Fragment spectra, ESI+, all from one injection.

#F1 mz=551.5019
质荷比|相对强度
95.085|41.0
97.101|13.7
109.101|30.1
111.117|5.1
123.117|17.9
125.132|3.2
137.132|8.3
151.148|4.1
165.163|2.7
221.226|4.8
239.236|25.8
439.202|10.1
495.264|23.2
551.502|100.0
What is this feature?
Ion formula C35H67O4+; adduct and structure open. Likely class: Glycerolipids. It comes off at 61.7 min.
Fragment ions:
- 551.502 = C35H67O4+ (precursor)
- 239.236 = C16H31O+
- 221.226 = C16H29+
- 165.163 = C12H21+
- 151.148 = C11H19+
- 137.132 = C10H17+
- 125.132 = C9H17+
- 123.117 = C9H15+
- 111.117 = C8H15+
- 109.101 = C8H13+
- 97.101 = C7H13+
- 95.085 = C7H11+

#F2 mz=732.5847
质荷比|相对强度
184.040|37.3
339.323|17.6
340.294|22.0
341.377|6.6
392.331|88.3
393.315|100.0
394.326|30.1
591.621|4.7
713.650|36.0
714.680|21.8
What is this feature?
C41H83NO7P+; most likely C41H82NO7P as [M+H]+. No structure assigned. Likely class: Glycerophospholipids. This scan alone may not settle the call. It comes off at 61.7 min.
Fragment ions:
- 393.315 = C28H41O+
- 392.331 = C28H42N+
- 341.377 = C23H49O+
- 339.323 = C22H43O2+

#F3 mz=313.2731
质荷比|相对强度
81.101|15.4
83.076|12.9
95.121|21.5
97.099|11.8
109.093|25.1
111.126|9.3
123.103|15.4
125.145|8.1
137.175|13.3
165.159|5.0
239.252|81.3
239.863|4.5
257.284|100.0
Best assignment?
Ion formula probably C19H37O3+. It comes off at 61.7 min.

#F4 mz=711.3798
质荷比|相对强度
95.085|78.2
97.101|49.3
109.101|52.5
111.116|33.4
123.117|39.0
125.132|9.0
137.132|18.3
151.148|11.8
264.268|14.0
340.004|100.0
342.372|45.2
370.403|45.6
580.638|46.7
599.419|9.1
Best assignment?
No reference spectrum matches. No formula scored well. By mass alone: 151.148 C11H19+, 137.132 C10H17+, 125.132 C9H17+, 123.117 C9H15+, 111.116 C8H15+, 109.101 C8H13+, 97.101 C7H13+, 95.085 C7H11+. It comes off at 61.7 min.

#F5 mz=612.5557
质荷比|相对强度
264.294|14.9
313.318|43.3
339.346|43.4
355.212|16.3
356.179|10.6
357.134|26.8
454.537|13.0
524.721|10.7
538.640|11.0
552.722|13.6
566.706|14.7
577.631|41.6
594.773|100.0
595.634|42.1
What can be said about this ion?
Ion formula C37H74NO5+; adduct and structure open. This scan alone may not settle the call. Much of the strong signal is not assigned to this ion. It comes off at 61.9 min.

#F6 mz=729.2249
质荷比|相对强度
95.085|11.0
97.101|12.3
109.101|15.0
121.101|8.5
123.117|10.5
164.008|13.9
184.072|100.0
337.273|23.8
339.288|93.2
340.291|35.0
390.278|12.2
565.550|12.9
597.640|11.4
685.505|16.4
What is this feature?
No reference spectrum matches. No formula scored well. By mass alone: 123.117 C9H15+, 121.101 C9H13+, 109.101 C8H13+, 97.101 C7H13+, 95.085 C7H11+. It comes off at 61.9 min.

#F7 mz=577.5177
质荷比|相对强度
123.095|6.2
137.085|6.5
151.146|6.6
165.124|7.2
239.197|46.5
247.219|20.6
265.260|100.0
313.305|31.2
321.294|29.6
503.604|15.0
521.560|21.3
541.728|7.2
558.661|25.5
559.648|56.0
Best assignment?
Ion formula C37H69O4+; adduct and structure open. This scan alone may not settle the call. It comes off at 61.9 min.

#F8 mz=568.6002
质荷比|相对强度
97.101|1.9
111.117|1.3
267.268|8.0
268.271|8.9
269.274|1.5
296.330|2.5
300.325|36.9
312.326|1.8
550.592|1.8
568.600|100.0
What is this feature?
Ion formula probably C37H78NO2+. This scan alone may not settle the call. It comes off at 62.0 min.
Fragment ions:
- 568.600 = C37H78NO2+ (precursor)
- 550.592 = C37H76NO+ (H2O lost)
- 312.326 = C20H42NO+
- 300.325 = C19H42NO+
- 296.330 = C20H42N+
- 267.268 = C18H35O+
- 97.101 = C7H13+

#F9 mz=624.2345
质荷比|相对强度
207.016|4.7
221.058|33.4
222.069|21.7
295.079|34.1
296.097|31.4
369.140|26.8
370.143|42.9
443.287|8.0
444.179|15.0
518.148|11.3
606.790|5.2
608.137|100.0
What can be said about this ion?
Reads as siloxane background ion. This scan alone may not settle the call. It comes off at 62.1 min.

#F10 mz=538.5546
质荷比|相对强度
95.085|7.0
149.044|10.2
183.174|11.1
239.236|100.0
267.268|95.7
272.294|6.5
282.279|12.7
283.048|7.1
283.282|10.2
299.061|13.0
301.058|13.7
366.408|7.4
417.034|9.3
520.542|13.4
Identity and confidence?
C35H72NO2+; most likely C35H71NO2 as [M+H]+. No structure assigned. It comes off at 62.1 min.
Fragment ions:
- 520.542 = C35H70NO+ (H2O lost)
- 366.408 = C25H52N+
- 282.279 = C18H36NO+
- 272.294 = C17H38NO+
- 267.268 = C18H35O+
- 239.236 = C16H31O+
- 183.174 = C12H23O+
- 95.085 = C7H11+

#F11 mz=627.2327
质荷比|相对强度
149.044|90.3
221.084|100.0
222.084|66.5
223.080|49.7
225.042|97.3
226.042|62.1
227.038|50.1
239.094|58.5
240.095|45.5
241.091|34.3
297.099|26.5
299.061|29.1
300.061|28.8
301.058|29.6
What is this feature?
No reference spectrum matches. No formula scored well. It comes off at 62.2 min.

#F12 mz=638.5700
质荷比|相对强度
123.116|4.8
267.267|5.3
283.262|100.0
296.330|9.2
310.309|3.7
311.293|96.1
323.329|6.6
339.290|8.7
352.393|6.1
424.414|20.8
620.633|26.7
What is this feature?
Ion formula C39H76NO5+; adduct and structure open. This scan alone may not settle the call. It comes off at 62.2 min.
Fragment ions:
- 424.414 = C27H54NO2+
- 352.393 = C24H50N+
- 339.290 = C21H39O3+
- 323.329 = C22H43O+
- 311.293 = C20H39O2+
- 296.330 = C20H42N+
- 283.262 = C18H35O2+
- 267.267 = C18H35O+
- 123.116 = C9H15+

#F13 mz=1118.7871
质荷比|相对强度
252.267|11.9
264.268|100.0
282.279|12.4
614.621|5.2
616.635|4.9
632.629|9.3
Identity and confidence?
[M+H-H2O]+ of C60H113NO18; a weak lead is CCCCCCCCCCCCCC=CC(O)C(COC1OC(CO)C(OC2OC(CO)C(OC3OC(CO)C(O)C(O)C3O)C(O)C2O)C(O)C1O)NC(=O)CCCCCCCCCCCCCCCCCCCCCCC or something close to it. Likely class: Sphingolipids. It comes off at 62.2 min.
Fragment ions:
- 632.629 = C42H82NO2+
- 616.635 = C42H82NO+
- 282.279 = C18H36NO+
- 264.268 = C18H34N+
- 252.267 = C17H34N+
Candidates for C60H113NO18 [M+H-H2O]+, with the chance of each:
- 13% CCCCCCCCCCCCCC=CC(O)C(COC1OC(CO)C(OC2OC(CO)C(OC3OC(CO)C(O)C(O)C3O)C(O)C2O)C(O)C1O)NC(=O)CCCCCCCCCCCCCCCCCCCCCCC
- 7% CCCCCCCCCCCCCC=CC(O)C(COC1OC(CO)C(O)C(OC2OC(CO)C(O)C(O)C2O)C1OC1OC(CO)C(O)C(O)C1O)NC(=O)CCCCCCCCCCCCCCCCCCCCCCC
- 6% CCCCCCCCCCCCCC=CC(O)C(COC1OC(COC2OC(CO)C(OC3OC(CO)C(O)C(O)C3O)C(O)C2O)C(O)C(O)C1O)NC(=O)CCCCCCCCCCCCCCCCCCCCCCC
- 6% iGb3Cer d18:1/24:0, CCCCCCCCCCCCCC=CC(O)C(COC1OC(CO)C(OC2OC(CO)C(O)C(OC3OC(CO)C(O)C(O)C3O)C2O)C(O)C1O)NC(=O)CCCCCCCCCCCCCCCCCCCCCCC
- 68% not listed

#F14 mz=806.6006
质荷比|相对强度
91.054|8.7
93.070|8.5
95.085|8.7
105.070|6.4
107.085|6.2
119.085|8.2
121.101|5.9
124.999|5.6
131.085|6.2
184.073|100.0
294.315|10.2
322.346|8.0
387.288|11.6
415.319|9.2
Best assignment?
Ion formula probably C47H85NO7P+. Likely class: Glycerophospholipids. It comes off at 62.3 min.
Fragment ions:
- 415.319 = C27H43O3+
- 387.288 = C25H39O3+
- 322.346 = C22H44N+
- 294.315 = C20H40N+
- 184.073 = C5H15NO4P+
- 131.085 = C10H11+
- 124.999 = C2H6O4P+
- 121.101 = C9H13+
- 119.085 = C9H11+
- 107.085 = C8H11+
- 105.070 = C8H9+
- 95.085 = C7H11+
- 93.070 = C7H9+
- 91.054 = C7H7+

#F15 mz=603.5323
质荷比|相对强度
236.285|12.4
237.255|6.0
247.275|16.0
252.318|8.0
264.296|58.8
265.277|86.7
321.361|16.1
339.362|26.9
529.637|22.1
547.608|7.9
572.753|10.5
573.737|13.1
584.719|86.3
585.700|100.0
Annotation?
Ion formula C39H71O4+; adduct and structure open. This scan alone may not settle the call. Much of the strong signal is not assigned to this ion. It comes off at 62.3 min.

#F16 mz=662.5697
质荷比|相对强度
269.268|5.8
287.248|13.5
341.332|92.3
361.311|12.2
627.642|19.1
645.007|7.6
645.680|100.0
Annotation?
Ion formula C41H76NO5+; adduct and structure open. This scan alone may not settle the call. Much of the strong signal is not assigned to this ion. It comes off at 62.4 min.

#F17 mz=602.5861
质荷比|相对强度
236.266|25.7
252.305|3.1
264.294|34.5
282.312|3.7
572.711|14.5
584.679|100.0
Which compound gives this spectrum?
Ion formula C40H76NO2+; adduct and structure open. This scan alone may not settle the call. Much of the strong signal is not assigned to this ion. It comes off at 62.4 min.

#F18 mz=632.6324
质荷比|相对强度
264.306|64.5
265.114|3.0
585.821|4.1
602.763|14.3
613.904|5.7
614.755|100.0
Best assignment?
Ion formula C42H82NO2+; adduct and structure open. This scan alone may not settle the call. Much of the strong signal is not assigned to this ion. It comes off at 62.5 min.

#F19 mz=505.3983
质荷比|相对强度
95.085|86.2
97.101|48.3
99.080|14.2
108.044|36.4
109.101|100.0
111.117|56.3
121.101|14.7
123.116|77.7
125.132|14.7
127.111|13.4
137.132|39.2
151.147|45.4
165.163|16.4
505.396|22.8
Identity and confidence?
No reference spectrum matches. Formula candidates: C30H53N2O4+, score 0.66. If right, neutral C30H52N2O4, [M+H]+. If C30H53N2O4+: main product ions: 165.163 C12H21+, 151.147 C11H19+, 137.132 C10H17+, 127.111 C8H15O+, 125.132 C9H17+, 123.116 C9H15+, 121.101 C9H13+, 111.117 C8H15+, 109.101 C8H13+, 108.044 C6H6NO+, 99.080 C6H11O+, 97.101 C7H13+, 95.085 C7H11+. It comes off at 62.5 min.

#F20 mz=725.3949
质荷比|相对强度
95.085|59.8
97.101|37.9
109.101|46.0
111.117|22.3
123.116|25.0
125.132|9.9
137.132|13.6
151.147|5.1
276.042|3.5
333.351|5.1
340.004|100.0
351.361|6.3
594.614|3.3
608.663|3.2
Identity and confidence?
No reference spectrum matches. No formula scored well. By mass alone: 137.132 C10H17+, 125.132 C9H17+, 123.116 C9H15+, 111.117 C8H15+, 109.101 C8H13+, 97.101 C7H13+, 95.085 C7H11+. It comes off at 62.6 min.

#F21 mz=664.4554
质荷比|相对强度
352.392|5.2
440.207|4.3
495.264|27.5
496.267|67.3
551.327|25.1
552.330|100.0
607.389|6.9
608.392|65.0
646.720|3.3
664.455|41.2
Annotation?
Ion formula probably C42H64O4P+. What was isolated is the M+1 isotope of that ion. It comes off at 62.7 min.

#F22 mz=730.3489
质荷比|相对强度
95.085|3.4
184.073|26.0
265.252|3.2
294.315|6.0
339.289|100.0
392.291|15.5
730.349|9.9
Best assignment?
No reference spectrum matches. Formula candidates: C31H56NO18+, score 0.22. It comes off at 62.9 min.

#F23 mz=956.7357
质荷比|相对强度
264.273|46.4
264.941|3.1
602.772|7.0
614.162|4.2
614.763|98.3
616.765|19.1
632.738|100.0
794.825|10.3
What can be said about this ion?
Ion formula C54H102NO12+; adduct and structure open. This scan alone may not settle the call. It comes off at 63.0 min.

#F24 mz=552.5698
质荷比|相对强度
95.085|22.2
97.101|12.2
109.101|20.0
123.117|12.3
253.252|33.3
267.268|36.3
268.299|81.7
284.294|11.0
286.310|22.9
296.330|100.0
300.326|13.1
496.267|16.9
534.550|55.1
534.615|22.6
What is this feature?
C36H74NO2+; most likely C36H73NO2 as [M+H]+. No structure assigned. It comes off at 63.0 min.
Fragment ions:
- 300.326 = C19H42NO+
- 296.330 = C20H42N+
- 286.310 = C18H40NO+
- 284.294 = C18H38NO+
- 268.299 = C18H38N+
- 267.268 = C18H35O+
- 253.252 = C17H33O+
- 123.117 = C9H15+
- 109.101 = C8H13+
- 97.101 = C7H13+
- 95.085 = C7H11+
Candidates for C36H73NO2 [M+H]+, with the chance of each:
- 6% N-(1-hydroxyoctadecan-2-yl)octadecanamide, CCCCCCCCCCCCCCCCCC(=O)NC(CO)CCCCCCCCCCCCCCCC
- 5% N-hydroxy-N-octadecyloctadecanamide, CCCCCCCCCCCCCCCCCCN(O)C(=O)CCCCCCCCCCCCCCCCC
- 89% not listed

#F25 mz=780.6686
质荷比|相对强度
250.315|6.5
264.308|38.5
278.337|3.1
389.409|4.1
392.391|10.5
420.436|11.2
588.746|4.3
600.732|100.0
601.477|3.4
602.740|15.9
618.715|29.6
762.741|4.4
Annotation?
Ion formula C47H90NO7+; adduct and structure open. This scan alone may not settle the call. Much of the strong signal is not assigned to this ion. It comes off at 63.1 min.

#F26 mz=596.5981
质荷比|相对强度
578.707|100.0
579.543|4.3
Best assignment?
Ion formula probably C38H78NO3+. Much of the strong signal is not assigned to this ion. It comes off at 63.1 min.

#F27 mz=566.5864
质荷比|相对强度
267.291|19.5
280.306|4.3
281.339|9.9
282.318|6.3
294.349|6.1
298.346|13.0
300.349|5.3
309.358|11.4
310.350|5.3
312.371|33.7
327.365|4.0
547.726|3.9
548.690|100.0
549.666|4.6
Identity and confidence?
Ion formula C37H76NO2+; adduct and structure open. This scan alone may not settle the call. It comes off at 63.2 min.

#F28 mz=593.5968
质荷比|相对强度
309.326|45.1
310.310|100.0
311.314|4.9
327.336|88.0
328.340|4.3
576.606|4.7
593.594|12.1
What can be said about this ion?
[M+H]+ of C38H76N2O2; a weak lead is CCCCCCCCCCCCCCCCCC(=O)NCCNC(=O)CCCCCCCCCCCCCCCCC or something close to it. Likely class: Fatty Acyls. It comes off at 63.2 min.
Fragment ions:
- 593.594 = C38H77N2O2+ (precursor)
- 327.336 = C20H43N2O+
- 310.310 = C20H40NO+
- 309.326 = C20H41N2+
Candidates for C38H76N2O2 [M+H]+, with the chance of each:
- 44% CCCCCCCCCCCCCCCCCC(=O)NCCNC(=O)CCCCCCCCCCCCCCCCC
- 56% not listed

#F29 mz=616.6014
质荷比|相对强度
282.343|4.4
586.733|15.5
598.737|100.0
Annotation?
Ion formula C41H78NO2+; adduct and structure open. This scan alone may not settle the call. Much of the strong signal is not assigned to this ion. It comes off at 63.3 min.

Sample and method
Source: Homo sapiens
MS platform: LTQ Orbitrap Velos
Study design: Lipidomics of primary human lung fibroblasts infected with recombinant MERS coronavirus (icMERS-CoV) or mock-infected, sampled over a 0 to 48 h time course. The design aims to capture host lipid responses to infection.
Time: 36 h
Method: lipidomics LC-MS/MS, HSST3 column, positive mode
Material: primary lung fibroblasts
Treatment: mock infection (control)
Data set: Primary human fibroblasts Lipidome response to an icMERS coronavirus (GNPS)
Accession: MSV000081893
